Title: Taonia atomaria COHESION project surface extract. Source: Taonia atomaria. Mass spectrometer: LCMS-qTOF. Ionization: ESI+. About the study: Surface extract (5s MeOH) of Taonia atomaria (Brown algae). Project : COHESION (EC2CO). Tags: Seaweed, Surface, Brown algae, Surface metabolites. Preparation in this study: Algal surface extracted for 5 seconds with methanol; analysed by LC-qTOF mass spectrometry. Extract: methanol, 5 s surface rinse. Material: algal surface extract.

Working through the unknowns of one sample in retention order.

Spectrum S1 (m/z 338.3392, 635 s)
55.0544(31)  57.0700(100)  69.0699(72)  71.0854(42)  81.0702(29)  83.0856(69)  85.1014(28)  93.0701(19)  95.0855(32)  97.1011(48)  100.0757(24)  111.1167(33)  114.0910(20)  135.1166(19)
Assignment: C22H44NO+; most likely C22H43NO as [M+H]+. No structure assigned. (p = 0.89).
Peaks: 55.0544 C4H7+; 57.0700 C4H9+; 69.0699 C5H9+; 71.0854 C5H11+; 81.0702 C6H9+; 83.0856 C6H11+; 85.1014 C6H13+; 93.0701 C7H9+; 95.0855 C7H11+; 97.1011 C7H13+; 100.0757 C5H10NO+; 111.1167 C8H15+; 114.0910 C6H12NO+; 135.1166 C10H15+

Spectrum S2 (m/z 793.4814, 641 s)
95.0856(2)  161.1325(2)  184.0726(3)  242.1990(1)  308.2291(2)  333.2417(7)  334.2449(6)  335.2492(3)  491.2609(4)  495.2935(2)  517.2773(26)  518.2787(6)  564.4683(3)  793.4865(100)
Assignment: By mass alone: 161.1325 C12H17+, 95.0856 C7H11+. No formula scored well. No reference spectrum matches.

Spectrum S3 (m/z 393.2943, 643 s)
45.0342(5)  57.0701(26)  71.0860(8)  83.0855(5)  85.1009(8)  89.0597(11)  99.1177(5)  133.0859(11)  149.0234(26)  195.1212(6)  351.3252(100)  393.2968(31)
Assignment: Ion formula probably C22H42NaO4+.

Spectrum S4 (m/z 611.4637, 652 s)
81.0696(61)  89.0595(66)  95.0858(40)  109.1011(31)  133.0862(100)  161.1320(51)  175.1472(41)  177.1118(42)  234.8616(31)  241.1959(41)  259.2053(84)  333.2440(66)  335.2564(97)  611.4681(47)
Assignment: Ion formula C39H63O5+; adduct and structure open. This scan alone may not settle the call. (p = 0.97).
Peaks: 81.0696 C6H9+; 95.0858 C7H11+; 109.1011 C8H13+; 161.1320 C12H17+; 175.1472 C13H19+; 241.1959 C18H25+; 259.2053 C18H27O+; 333.2440 C21H33O3+; 335.2564 C21H35O3+; 611.4681 C39H63O5+ precursor

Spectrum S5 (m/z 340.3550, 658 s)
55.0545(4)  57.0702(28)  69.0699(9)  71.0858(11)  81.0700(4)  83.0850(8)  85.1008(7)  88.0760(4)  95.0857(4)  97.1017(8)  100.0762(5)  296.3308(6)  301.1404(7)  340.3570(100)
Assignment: Tentative formulas, best first: C22H46NO+ 0.75. If right, neutral C22H45NO, [M+H]+. Under C22H46NO+: peaks explained: 296.3308 C20H42N+, 100.0762 C5H10NO+, 97.1017 C7H13+, 95.0857 C7H11+, 88.0760 C4H10NO+, 85.1008 C6H13+, 83.0850 C6H11+, 81.0700 C6H9+, 71.0858 C5H11+, 69.0699 C5H9+, 57.0702 C4H9+, 55.0545 C4H7+. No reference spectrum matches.

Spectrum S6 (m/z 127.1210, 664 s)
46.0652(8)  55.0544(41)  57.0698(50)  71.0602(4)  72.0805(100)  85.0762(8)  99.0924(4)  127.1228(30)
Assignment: By mass alone: 72.0805 C4H10N+, 57.0698 C4H9+, 46.0652 C2H8N+. No formula scored well. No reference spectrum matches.

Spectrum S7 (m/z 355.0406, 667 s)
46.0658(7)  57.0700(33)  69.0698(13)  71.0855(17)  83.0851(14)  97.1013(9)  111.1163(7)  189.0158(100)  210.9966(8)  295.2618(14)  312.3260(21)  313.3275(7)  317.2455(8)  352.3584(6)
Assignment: Ion formula probably C16H12NaO8+.

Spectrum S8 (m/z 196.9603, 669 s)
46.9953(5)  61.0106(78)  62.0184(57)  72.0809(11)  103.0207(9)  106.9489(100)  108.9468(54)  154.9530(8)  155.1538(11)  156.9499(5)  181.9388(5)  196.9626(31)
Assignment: No formula scored well. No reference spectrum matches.

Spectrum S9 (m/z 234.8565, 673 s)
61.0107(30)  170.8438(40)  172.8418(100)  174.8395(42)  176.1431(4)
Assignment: Reads as inorganic or metal-containing ion. (p = 0.80)

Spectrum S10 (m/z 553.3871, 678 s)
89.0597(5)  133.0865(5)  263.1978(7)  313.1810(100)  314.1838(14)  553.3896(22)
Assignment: C30H58NaO5S+; most likely C30H58O5S as [M+Na]+. No structure assigned. (p = 0.70).
Ranked candidates for C30H58O5S [M+Na]+: Didodecyl 3,3'-sulphinylbispropionate, CCCCCCCCCCCCOC(=O)CC[S+]([O-])CCC(=O)OCCCCCCCCCCCC (37%); not listed (63%)
Peaks: 263.1978 C15H28NaO2+; 313.1810 C15H30NaO3S+; 553.3896 C30H58NaO5S+ precursor

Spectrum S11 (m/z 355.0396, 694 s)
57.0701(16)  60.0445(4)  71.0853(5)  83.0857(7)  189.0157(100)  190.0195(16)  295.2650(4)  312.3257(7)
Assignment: Ion formula probably C16H12NaO8+. This scan alone may not settle the call. (p = 0.75).
Peaks: 189.0157 C8H6NaO4+ (loss of C8H6O4)

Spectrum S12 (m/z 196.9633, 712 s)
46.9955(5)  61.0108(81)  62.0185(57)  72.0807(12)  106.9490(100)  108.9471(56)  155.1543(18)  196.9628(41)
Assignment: No formula scored well. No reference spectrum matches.

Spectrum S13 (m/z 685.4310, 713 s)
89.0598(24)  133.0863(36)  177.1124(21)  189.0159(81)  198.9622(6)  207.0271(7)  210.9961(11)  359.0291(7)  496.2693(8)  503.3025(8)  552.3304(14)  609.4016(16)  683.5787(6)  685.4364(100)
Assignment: Ion formula probably C42H63NaO4P+. This ion alone may not settle the call.

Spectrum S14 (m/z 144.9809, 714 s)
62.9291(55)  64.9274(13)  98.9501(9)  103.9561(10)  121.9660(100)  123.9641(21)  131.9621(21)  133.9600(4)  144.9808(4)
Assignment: Reads as inorganic or metal-containing ion. (p = 0.80)

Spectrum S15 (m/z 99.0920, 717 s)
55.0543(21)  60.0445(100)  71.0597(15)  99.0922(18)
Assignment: By mass alone: 71.0597 C3H7N2+, 55.0543 C4H7+. No formula scored well. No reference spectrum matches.
